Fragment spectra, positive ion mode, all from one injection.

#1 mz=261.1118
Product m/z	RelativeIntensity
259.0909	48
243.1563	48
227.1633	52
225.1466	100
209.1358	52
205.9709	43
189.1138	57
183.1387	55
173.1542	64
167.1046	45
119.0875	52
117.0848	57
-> Tentative composition C13H18NaO4+. Another ion of the same compound would help confirm this. Retention 0.0 min.

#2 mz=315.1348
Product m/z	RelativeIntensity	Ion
298.1208	4
297.1364	4
210.1258	4	C15H16N+
189.8607	5
186.0856	4
181.0486	4	C9H9O4+
177.0925	9
169.0219	4	C6H5N2O4+
155.0330	4	C7H7O4+
150.0611	11
149.0592	100	C9H9O2+
106.0395	8
105.0336	12	C7H5O+
-> Tentative composition C17H19N2O4+. Estimated probability 0.57. Retention 0.7 min.

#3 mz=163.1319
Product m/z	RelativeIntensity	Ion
163.1311	30	C8H19O3+ precursor
160.9654	5
151.0707	5
151.0145	5
146.0595	6
145.1224	8	C8H17O2+ loss of H2O
142.0650	6
137.0997	5
135.1136	6
135.0865	7
134.0717	7
131.0548	10
129.0618	5
128.0610	6
125.0995	5
123.0885	6
123.0731	5
121.1004	7
120.1114	5
117.0695	6
115.0477	5
112.9990	7
108.0743	10
107.0692	100	C4H11O3+ loss of C4H8
106.0362	11
105.0323	47
103.0543	7
102.0947	5
101.9632	6
101.0967	29	C6H13O+ loss of C2H6O2
100.9918	6
97.1040	7
90.0622	5
89.0588	14	C4H9O2+ loss of C4H10O
88.0080	7
-> Tentative composition C8H19O3+. Estimated probability 0.83. Retention 2.9 min.

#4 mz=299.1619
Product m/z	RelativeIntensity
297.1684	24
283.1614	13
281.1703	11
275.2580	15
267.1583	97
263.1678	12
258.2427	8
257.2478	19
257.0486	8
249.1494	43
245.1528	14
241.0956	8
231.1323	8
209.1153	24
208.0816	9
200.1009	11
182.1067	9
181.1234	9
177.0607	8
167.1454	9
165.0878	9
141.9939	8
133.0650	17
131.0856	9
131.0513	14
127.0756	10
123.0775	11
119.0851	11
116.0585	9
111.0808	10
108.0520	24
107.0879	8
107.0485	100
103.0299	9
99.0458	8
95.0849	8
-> Tentative composition C19H23O3+. This scan alone may not settle the call. Some main peaks are unassigned, so the spectrum may be mixed. Retention 3.1 min.

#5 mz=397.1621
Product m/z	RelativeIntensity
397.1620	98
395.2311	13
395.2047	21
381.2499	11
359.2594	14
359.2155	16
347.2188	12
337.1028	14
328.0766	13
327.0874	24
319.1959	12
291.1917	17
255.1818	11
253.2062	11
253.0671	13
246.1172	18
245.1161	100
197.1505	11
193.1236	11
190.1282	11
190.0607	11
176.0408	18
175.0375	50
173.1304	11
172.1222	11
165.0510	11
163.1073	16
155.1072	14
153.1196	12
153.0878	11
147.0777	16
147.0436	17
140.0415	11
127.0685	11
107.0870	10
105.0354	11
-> Tentative composition C21H26NaO6+. Retention 4.2 min.

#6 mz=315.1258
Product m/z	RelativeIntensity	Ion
313.2646	14
301.1803	7
295.2716	8
291.0845	7
288.1815	6
281.2441	6
281.1660	6
279.2007	6
241.1636	7
221.1518	6
186.1887	6
159.0391	6
150.0629	18
149.0595	100	C9H9O2+ (*CCOC(=O)c1ccccc1)
106.0371	13
105.0324	22	C7H5O+ benzoyl
103.0744	7	C5H11O2+
-> Likely Diethylene glycol dibenzoate, O=C(OCCOCCOC(=O)c1ccccc1)c1ccccc1 (C18H18O5, [M+H]+). Estimated probability 0.84. Retention 7.6 min.
Candidates for C18H18O5 [M+H]+, with the chance of each: Diethylene glycol dibenzoate, O=C(OCCOCCOC(=O)c1ccccc1)c1ccccc1, p=0.84 | something else, p=0.16

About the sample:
Organism: Homo sapiens
Acquired on: maXis
Study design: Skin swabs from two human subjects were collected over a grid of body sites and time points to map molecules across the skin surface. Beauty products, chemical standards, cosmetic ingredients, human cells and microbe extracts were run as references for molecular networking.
Material: skin swab
Data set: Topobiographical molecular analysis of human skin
